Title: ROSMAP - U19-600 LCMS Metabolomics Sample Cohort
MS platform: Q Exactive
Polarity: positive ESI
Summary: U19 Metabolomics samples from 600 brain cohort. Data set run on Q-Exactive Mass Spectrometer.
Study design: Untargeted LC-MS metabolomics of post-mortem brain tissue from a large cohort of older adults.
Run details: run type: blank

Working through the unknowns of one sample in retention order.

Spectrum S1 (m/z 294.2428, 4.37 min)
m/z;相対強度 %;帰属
90.977;100.0;
277.216;80.4;C18H29O2+ (NH3 lost)
81.070;68.6;C6H9+
57.071;64.0;C4H9+
67.055;50.9;C5H7+
135.117;48.9;C10H15+
95.086;47.6;C7H11+
109.102;44.1;C8H13+
279.232;44.1;
165.128;42.7;C11H17O+
Ion formula probably C18H32NO2+.

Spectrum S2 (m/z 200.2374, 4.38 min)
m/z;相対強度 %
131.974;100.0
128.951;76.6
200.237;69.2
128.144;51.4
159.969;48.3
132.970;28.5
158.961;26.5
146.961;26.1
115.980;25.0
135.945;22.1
Ion formula probably C13H30N+. Some main peaks are unassigned, so the spectrum may be mixed.

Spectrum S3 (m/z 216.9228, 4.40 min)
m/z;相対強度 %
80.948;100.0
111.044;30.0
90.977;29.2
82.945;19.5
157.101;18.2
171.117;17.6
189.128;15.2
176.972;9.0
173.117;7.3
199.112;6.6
Probably not a sample metabolite as such: salt cluster ion, C2H2O4ClNa4+.

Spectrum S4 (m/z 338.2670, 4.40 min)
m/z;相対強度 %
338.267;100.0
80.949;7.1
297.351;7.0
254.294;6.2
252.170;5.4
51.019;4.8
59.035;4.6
Composition C18H37NNaO3+; not identified further. Another ion of the same compound would help confirm this.

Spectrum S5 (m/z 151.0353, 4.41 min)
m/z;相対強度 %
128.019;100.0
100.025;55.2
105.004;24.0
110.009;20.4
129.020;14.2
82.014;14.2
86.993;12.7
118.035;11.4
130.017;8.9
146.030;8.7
Probably not a sample metabolite as such: magnesium adduct ion, MgC5H7N2O2+.

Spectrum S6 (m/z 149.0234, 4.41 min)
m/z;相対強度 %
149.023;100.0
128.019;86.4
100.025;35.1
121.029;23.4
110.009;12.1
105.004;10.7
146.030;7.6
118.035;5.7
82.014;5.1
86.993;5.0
Composition C8H5O3+; not identified further. Possibly formed in the source. Some main peaks are unassigned, so the spectrum may be mixed.

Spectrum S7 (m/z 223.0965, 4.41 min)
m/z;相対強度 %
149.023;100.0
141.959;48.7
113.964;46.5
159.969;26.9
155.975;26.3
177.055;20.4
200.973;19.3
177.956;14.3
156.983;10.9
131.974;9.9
C12H14O4, seen as [M+H]+; assigned to Diethyl phthalate, CCOC(=O)c1ccccc1C(=O)OCC. Some main peaks are unassigned, so the spectrum may be mixed.

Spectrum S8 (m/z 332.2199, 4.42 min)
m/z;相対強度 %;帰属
332.219;100.0;precursor
295.226;15.5;
128.954;13.3;
277.216;10.8;C18H29O2+ (H2NNaO lost)
67.055;9.0;C5H7+
121.101;8.4;C9H13+
95.086;8.4;C7H11+
69.071;8.1;C5H9+
139.112;6.9;C9H15O+
147.117;6.7;C11H15+
Ion formula probably C18H31NNaO3+. This scan alone may not settle the call.
